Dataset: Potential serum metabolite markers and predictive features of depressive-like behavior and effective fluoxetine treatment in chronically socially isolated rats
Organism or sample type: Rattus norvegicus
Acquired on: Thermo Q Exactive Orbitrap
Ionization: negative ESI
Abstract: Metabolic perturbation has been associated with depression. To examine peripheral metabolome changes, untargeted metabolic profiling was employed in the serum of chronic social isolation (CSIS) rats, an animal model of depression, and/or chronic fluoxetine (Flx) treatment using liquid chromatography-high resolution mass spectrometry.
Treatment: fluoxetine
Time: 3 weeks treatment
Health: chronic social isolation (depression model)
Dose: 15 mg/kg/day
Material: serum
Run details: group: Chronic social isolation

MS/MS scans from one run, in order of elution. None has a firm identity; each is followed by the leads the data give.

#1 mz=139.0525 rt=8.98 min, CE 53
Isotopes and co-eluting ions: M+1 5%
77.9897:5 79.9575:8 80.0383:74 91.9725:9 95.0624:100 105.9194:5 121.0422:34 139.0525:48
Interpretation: Precursor loses H2O to 121.0422, CO2 to 95.0624.

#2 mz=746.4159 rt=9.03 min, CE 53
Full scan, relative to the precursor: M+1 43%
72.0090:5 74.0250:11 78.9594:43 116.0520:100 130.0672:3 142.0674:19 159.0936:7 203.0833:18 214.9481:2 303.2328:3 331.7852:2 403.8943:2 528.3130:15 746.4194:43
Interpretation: Unassigned.

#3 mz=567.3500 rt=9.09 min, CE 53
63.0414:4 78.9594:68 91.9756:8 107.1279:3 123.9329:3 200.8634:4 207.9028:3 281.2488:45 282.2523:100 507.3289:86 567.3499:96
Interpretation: Best ion formula, uncertain: C27H53NO9P-. What was isolated is the M+1 isotope of that ion.

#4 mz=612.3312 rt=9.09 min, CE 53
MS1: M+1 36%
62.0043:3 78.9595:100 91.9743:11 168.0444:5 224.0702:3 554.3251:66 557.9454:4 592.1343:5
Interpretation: Candidate ion formulas, none certain: C31H51NO9P- (score 0.33, explains 69%).

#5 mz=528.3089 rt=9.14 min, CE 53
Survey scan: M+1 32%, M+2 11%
59.0137:3 78.9594:100[O3P-] 91.9723:3 91.9778:3 130.0543:2 152.9972:3 168.0432:3 224.0702:1 303.2336:3 528.3099:77[C27H47NO7P- precursor]
Interpretation: Ion C27H47NO7P-, likely [M-H]- of C27H48NO7P; structure open.

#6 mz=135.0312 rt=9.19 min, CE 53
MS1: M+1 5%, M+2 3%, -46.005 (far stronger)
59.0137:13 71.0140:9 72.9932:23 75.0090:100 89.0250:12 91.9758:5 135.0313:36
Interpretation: No annotation.

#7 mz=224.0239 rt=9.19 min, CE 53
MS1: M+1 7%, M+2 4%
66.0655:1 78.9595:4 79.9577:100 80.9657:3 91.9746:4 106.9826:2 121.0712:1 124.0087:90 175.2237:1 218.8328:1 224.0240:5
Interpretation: Likely calcium adduct ion: CaC8H10NO4-.

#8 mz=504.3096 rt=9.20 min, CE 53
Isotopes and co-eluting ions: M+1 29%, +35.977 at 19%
56.0366:4 78.9594:100[O3P-] 87.0702:1 91.9740:4 96.9705:1 151.0961:1 152.9968:4 168.0440:4[C4H11NO4P-] 223.9016:1 224.0692:2 267.0350:1 279.2329:38[C18H31O2-] 504.3098:92[C25H47NO7P- precursor]
Interpretation: Best ion formula, uncertain: C25H47NO7P-.
Chance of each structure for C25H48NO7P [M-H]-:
- CCCCCC=CCC=CCCCCCCCC(=O)OCC(O)COP(=O)(O)OCCN(C)C (in silico) 0.15
- something else 0.85

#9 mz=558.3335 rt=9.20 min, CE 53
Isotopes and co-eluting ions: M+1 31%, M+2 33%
78.9594:100 247.1548:4 281.2480:14 283.2645:71[C18H35O2-] 288.1241:3 453.7255:3 506.3245:10 508.3417:34 558.3314:37[C26H54ClNO7P- precursor]
Interpretation: A weak lead: LPC 18:0, C26H54NO7P, [M+Cl]-.

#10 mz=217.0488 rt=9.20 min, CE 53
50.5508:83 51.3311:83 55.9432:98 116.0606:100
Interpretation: Best ion formula, uncertain: C6H14ClO6-. This scan alone may not settle the call. Some main peaks are unassigned, so the spectrum may be mixed. The spectrum may be mixed.

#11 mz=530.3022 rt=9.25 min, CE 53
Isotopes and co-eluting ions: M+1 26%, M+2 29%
78.9594:98 80.9635:2 91.9751:3 152.9965:4 168.0439:4 224.0699:5 242.0804:2 255.2332:100[C16H31O2-] 256.2374:4 257.2393:6 480.3094:54[C23H47NO7P- (loss of CH3Cl)] 482.3148:10
Interpretation: Probably LPC 16:0, C24H50NO7P, as [M+Cl]-.

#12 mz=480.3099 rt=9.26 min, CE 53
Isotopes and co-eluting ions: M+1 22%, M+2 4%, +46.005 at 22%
78.9594:100[O3P-] 79.9632:1 91.9721:2 91.9770:3 152.9969:5[C3H6O5P-] 168.0446:3 224.0695:4 255.2328:21[C16H31O2-] 256.2366:51 286.9359:1 464.8047:2
Interpretation: Best ion formula, uncertain: C23H47NO7P-.

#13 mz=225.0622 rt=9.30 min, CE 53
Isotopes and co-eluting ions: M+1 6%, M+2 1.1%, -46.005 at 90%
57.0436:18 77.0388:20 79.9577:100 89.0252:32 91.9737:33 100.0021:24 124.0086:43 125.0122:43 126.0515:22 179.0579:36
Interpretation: Best ion formula, uncertain: C8H9N4O4-. This ion alone may not settle the call. Some main peaks are unassigned, so the spectrum may be mixed.

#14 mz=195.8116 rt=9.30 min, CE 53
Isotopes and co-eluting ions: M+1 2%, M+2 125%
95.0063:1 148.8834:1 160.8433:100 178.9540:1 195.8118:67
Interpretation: Likely inorganic or metal-containing ion.

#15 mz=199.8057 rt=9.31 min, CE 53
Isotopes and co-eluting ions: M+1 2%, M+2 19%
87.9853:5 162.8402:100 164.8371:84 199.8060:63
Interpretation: Likely inorganic or metal-containing ion. This scan alone may not settle the call.

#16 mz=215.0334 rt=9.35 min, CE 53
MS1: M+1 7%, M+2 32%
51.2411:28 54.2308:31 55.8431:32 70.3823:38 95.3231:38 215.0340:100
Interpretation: Best ion formula, uncertain: C7H8ClN4O2-. This ion alone may not settle the call. Some main peaks are unassigned, so the spectrum may be mixed.

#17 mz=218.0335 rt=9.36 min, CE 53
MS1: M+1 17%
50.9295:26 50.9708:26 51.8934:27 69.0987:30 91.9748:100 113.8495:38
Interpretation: Likely inorganic or metal-containing ion.

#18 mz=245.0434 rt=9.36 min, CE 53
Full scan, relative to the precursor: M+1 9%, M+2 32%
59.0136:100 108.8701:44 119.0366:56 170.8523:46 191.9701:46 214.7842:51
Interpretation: Likely inorganic or metal-containing ion.

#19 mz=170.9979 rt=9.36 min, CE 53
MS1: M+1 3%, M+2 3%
56.0594:2 59.0137:13[C2H3O2-] 60.9004:2 79.9575:9 89.0249:2 91.9735:5 96.9609:100[HO4S- (loss of C3H6O2)] 170.9979:43[C3H7O6S- precursor]
Interpretation: Best ion formula, uncertain: C3H7O6S-.

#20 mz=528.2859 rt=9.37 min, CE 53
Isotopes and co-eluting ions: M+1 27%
78.9594:100 91.9759:5 168.0444:6 197.9226:4 253.2176:96[C16H29O2-] 305.7289:6 315.6768:5 394.9313:5 478.2954:57 528.2894:30[C24H48ClNO7P- precursor]
Interpretation: A weak lead: LPC 16:1, C24H48NO7P, [M+Cl]-.

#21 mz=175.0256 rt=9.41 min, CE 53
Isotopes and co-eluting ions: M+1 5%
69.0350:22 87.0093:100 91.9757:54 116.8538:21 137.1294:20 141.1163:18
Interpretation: Possibly a dimer of the ion at 87.0093.

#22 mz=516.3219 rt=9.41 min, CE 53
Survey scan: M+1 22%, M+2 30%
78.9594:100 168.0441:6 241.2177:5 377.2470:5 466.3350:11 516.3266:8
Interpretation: Candidate ion formulas, none certain: C23H52NO7P2- (score 0.42, explains 84%); C24H52ClNO6P- (score 0.20, explains 84%).

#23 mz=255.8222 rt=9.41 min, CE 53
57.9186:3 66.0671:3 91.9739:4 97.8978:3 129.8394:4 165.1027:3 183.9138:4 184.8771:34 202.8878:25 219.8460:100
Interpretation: Likely inorganic or metal-containing ion.

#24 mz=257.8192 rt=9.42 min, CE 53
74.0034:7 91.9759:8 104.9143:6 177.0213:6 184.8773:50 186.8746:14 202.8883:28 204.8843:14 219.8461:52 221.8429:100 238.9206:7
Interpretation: Likely inorganic or metal-containing ion.

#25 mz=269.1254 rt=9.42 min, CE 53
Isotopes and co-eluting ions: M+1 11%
58.0296:10[C2H4NO-] 67.0302:29[C3H3N2-] 91.9733:3 96.0216:3 112.0530:100 112.0894:6 143.8716:3 183.1258:20[C8H15N4O- (loss of C3H2O3)] 207.1261:6[C10H15N4O- (loss of CH2O3)] 209.1049:11[C9H13N4O2- (loss of C2H4O2)] 225.1367:3 227.1154:9[C9H15N4O3- (loss of C2H2O)] 251.1140:5 269.1256:54[C11H17N4O4- precursor]
Interpretation: Best ion formula, uncertain: C11H17N4O4-. Likely class: Carboxylic acids and derivatives.

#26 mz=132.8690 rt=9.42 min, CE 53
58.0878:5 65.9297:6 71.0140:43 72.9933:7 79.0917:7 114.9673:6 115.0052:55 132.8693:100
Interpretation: Unassigned.

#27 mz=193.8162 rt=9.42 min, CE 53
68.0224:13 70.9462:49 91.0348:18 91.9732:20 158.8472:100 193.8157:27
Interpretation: Likely inorganic or metal-containing ion.

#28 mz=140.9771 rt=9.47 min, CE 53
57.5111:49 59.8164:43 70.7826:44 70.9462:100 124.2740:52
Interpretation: Likely inorganic or metal-containing ion. This scan alone may not settle the call.

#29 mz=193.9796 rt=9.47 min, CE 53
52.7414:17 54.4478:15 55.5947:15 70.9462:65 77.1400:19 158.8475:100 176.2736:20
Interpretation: Likely inorganic or metal-containing ion. This scan alone may not settle the call.
